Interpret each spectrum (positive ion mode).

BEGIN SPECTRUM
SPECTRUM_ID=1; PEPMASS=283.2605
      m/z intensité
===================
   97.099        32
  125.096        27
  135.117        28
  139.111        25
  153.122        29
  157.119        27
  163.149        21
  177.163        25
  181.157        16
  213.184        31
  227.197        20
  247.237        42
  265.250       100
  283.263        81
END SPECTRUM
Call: Tentative composition C18H35O2+. Retention time: 7.7 min.

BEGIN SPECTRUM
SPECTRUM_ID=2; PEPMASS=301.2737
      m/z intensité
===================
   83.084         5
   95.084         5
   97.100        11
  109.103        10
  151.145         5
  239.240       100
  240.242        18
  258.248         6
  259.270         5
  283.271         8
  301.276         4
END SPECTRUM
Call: Tentative composition C18H37O3+. A better scan would help confirm this. Some main peaks are unassigned, so the spectrum may be mixed. Retention time: 7.7 min.

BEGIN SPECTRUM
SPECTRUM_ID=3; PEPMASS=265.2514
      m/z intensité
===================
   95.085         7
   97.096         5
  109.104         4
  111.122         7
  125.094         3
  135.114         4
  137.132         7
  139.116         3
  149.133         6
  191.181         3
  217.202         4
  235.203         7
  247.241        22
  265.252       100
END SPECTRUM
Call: Composition C18H33O+; not identified further. Retention time: 7.8 min.

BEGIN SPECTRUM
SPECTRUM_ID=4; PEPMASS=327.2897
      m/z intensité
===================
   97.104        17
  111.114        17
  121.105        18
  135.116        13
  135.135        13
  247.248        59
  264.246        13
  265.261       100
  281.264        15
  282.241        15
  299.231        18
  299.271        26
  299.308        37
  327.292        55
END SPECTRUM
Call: Composition C20H39O3+; not identified further. A better scan would help confirm this. Some main peaks are unassigned, so the spectrum may be mixed. Retention time: 7.8 min.

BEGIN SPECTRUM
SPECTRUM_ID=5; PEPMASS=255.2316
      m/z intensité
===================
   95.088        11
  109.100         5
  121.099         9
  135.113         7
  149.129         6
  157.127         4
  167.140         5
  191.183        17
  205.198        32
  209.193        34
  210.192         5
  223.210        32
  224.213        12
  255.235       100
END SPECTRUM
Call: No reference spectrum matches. No confident formula. Retention time: 7.9 min.

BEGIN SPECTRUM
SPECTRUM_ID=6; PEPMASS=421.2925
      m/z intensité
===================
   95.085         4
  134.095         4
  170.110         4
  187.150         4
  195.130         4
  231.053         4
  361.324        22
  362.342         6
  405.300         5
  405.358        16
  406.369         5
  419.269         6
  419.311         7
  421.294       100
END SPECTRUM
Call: Tentative composition C23H42NaO5+. Another ion of the same compound would help confirm this. Retention time: 7.8 min.

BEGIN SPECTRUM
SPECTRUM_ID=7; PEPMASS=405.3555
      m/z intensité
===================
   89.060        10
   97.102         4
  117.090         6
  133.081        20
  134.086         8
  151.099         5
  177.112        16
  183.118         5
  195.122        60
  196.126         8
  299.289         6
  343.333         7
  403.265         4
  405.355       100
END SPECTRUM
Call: Likely formula C23H48O5 ([M+H]+, ion C23H49O5+). A better scan would help confirm this. Estimated probability 0.75. Retention time: 7.7 min.
Ranked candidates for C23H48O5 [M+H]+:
  2-[2-[2-(2-pentadecoxyethoxy)ethoxy]ethoxy]ethanol, CCCCCCCCCCCCCCCOCCOCCOCCOCCO: 37%
  CC(C)CCCC(C)CCCC(C)CCOCCOCCOCCOCCO: 3%
  other: 60%
Fragment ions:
  97.102 C7H13+
  117.090 C6H13O2+
  195.122 C8H19O5+
  405.355 C23H49O5+ (precursor)

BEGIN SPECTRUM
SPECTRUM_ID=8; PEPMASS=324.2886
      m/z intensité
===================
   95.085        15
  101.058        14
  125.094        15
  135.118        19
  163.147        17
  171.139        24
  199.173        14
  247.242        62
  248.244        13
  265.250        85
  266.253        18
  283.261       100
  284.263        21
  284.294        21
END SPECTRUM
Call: Composition C20H38NO2+; not identified further. A better scan would help confirm this. Estimated probability 0.92. Retention time: 7.8 min.
Fragment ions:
  95.085 C7H11+
  135.118 C10H15+
  163.147 C12H19+
  247.242 C18H31+ loss of C2H7NO2
  265.250 C18H33O+ loss of C2H5NO
  283.261 C18H35O2+ loss of C2H3N

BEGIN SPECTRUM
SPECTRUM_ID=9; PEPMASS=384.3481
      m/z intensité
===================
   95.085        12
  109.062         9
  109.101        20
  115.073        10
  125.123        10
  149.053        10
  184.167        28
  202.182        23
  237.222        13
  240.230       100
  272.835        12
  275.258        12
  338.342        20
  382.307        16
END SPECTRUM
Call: Tentative composition C23H46NO3+. Estimated probability 0.84. Retention time: 7.9 min.
Ranked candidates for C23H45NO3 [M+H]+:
  11-(dodecanoylamino)undecanoic acid, CCCCCCCCCCCC(=O)NCCCCCCCCCCC(=O)O: 9%
  2-[dodecanoyl(methyl)amino]ethyl octanoate, CCCCCCCCCCCC(=O)N(C)CCOC(=O)CCCCCCC: 3%
  other: 88%
Fragment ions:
  95.085 C7H11+
  109.101 C8H13+
  237.222 C16H29O+
  240.230 C15H30NO+
  275.258 C16H35O3+
  338.342 C22H44NO+ loss of CH2O2

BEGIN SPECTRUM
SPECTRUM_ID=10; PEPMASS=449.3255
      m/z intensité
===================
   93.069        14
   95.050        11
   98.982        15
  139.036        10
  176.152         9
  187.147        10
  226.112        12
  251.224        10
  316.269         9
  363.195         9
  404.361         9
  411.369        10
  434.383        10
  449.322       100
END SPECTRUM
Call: Tentative composition C27H45O5+. A better scan would help confirm this. Retention time: 7.9 min.

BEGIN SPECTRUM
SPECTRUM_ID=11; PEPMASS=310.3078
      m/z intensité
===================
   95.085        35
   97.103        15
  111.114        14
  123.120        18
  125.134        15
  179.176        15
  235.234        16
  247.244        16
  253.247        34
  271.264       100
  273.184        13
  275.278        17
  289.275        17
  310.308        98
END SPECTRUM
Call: Tentative composition C20H40NO+. A better scan would help confirm this. Some main peaks are unassigned, so the spectrum may be mixed. Retention time: 7.9 min.

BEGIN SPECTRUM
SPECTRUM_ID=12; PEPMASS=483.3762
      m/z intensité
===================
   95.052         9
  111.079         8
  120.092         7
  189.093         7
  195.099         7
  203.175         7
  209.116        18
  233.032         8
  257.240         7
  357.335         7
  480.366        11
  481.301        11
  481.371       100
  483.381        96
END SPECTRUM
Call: Tentative composition C30H52NaO3+. A better scan would help confirm this. Retention time: 7.9 min.

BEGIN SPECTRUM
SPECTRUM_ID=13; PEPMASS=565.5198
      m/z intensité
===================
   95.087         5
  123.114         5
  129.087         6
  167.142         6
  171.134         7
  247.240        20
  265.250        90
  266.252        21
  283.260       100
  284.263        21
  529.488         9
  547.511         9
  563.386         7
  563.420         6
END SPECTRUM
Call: Composition C36H69O4+; not identified further. A better scan would help confirm this. Estimated probability 0.95. Retention time: 7.8 min.
Fragment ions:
  167.142 C11H19O+
  247.240 C18H31+
  265.250 C18H33O+
  283.260 C18H35O2+
  547.511 C36H67O3+ loss of H2O

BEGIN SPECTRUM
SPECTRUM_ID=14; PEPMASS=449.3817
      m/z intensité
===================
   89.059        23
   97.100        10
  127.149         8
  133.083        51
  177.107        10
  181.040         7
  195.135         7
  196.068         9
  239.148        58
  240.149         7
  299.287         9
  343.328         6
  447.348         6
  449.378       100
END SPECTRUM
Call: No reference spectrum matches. No confident formula. Small ions: 97.100 C7H13+, 89.059 C4H9O2+. Often a marker: 89.059 (polyethylene glycol unit); isomers are possible. Retention time: 7.7 min.

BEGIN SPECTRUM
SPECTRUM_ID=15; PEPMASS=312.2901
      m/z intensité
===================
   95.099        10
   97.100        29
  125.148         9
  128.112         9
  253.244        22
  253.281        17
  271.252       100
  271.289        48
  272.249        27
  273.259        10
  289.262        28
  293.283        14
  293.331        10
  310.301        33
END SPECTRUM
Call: Tentative composition C19H38NO2+. Retention time: 7.8 min.

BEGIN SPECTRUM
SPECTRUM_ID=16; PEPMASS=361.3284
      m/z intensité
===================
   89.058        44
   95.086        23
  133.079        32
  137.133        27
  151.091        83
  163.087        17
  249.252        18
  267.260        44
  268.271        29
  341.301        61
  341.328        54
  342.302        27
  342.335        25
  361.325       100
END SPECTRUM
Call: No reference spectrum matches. No confident formula. Small ions: 137.133 C10H17+, 95.086 C7H11+. Retention time: 7.8 min.

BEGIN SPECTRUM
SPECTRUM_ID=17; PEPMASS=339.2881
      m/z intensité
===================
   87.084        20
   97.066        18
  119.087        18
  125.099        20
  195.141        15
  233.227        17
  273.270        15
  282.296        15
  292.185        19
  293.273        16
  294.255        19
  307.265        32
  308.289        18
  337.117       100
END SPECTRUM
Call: Tentative composition C21H39O3+. A better scan would help confirm this. Some main peaks are unassigned, so the spectrum may be mixed. Retention time: 7.8 min.

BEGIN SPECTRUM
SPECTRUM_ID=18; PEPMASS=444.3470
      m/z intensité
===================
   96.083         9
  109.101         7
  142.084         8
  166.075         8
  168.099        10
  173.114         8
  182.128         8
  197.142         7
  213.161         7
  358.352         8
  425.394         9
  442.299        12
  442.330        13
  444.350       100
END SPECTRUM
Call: Tentative composition C28H46NO3+. A better scan would help confirm this. Retention time: 7.9 min.

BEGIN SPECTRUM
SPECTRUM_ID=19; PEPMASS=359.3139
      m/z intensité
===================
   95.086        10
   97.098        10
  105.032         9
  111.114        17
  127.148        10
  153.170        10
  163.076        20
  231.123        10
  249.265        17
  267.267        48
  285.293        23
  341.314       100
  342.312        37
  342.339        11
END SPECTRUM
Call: Composition C21H43O4+; not identified further. Some main peaks are unassigned, so the spectrum may be mixed. Retention time: 7.9 min.

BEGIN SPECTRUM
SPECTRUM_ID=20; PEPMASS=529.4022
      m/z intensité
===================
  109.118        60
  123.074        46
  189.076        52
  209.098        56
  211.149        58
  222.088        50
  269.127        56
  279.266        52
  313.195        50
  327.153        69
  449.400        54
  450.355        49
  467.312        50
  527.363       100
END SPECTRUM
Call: Tentative composition C28H58NaO7+. Another ion of the same compound would help confirm this. Retention time: 8.0 min.

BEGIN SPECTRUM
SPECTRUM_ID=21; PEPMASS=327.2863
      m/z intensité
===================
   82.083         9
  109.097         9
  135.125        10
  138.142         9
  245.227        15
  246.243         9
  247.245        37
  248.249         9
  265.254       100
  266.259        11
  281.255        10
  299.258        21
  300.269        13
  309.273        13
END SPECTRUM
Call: Likely formula C20H38O3 ([M+H]+, ion C20H39O3+). A better scan would help confirm this. Estimated probability 0.78. Retention time: 7.8 min.
Fragment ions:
  245.227 C18H29+ loss of C2H10O3
  265.254 C18H33O+ loss of C2H6O2
  299.258 C18H35O3+ loss of C2H4

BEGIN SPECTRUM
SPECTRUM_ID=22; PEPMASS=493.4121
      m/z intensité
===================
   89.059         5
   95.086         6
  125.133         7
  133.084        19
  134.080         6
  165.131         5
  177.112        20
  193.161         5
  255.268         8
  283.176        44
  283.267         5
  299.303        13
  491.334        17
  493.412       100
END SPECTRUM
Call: Tentative composition C27H57O7+. A better scan would help confirm this. Estimated probability 0.76. Retention time: 7.7 min.
Ranked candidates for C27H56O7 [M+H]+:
  CCCCCCCCCCCCCCCOCCOCCOCCOCCOCCOCCO: 13%
  other: 87%
Fragment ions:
  95.086 C7H11+
  125.133 C9H17+
  255.268 C17H35O+
  283.176 C12H27O7+
  493.412 C27H57O7+ (precursor)

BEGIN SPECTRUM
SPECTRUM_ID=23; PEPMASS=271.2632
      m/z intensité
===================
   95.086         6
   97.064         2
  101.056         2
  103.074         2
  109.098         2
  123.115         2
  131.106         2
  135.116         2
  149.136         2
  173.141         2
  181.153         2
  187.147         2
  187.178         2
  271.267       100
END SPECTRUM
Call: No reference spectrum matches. No confident formula. Retention time: 7.8 min.

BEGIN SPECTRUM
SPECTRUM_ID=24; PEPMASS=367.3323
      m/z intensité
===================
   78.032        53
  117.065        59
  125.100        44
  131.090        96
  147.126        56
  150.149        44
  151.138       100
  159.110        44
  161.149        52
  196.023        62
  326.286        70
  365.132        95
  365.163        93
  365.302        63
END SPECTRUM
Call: Tentative composition C27H43+. A better scan would help confirm this. Retention time: 8.0 min.

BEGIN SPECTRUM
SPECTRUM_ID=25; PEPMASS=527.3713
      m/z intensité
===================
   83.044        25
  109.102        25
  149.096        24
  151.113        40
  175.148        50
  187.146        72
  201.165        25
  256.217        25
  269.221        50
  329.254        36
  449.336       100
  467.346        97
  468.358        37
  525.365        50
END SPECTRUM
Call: Tentative composition C33H51O5+. Some main peaks are unassigned, so the spectrum may be mixed. Retention time: 8.0 min.

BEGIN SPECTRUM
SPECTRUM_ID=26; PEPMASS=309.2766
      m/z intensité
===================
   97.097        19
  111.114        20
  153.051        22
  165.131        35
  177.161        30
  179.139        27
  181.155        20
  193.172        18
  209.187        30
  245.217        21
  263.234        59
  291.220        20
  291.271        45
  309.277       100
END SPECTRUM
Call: Tentative composition C20H37O2+. Some main peaks are unassigned, so the spectrum may be mixed. Retention time: 7.9 min.

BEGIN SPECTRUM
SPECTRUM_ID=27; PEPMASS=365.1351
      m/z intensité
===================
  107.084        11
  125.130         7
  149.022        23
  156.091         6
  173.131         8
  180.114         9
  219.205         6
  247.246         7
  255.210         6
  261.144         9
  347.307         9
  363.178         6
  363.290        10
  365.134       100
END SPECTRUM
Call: Tentative composition C20H22NaO5+. A better scan would help confirm this. Retention time: 7.9 min.

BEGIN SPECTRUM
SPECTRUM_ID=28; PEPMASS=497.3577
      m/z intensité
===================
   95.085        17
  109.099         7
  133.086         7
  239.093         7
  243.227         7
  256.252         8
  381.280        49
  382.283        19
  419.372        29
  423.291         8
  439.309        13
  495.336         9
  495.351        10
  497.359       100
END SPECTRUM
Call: Composition C30H50NaO4+; not identified further. A better scan would help confirm this. Retention time: 7.9 min.

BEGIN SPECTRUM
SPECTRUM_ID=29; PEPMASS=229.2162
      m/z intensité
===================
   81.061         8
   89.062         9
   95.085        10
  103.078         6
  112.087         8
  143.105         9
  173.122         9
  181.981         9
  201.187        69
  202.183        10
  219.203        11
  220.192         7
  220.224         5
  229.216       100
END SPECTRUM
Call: Likely formula C14H28O2 ([M+H]+, ion C14H29O2+). Retention time: 7.7 min.

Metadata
Sample origin: Homo sapiens
Acquired on: maXis
Preparation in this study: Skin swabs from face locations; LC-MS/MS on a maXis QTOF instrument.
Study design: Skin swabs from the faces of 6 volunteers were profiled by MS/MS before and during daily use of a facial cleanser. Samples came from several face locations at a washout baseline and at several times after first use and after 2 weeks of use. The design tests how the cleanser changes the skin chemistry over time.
Time: day 1, 4 hours after first use
Material: facial skin swab
Treatment: Colgate facial cleanser
Study: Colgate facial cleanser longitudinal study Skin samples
